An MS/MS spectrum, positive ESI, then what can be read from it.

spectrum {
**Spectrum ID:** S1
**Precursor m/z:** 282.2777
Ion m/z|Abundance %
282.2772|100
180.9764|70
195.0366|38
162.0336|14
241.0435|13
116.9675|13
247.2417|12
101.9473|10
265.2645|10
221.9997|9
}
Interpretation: Neutral losses: H2O + NH3 to 247.2417. Formula: undetermined. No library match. RT = 8.9 min

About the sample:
This injection: material: lipid standards; method: positive ion mode; run type: standard
Data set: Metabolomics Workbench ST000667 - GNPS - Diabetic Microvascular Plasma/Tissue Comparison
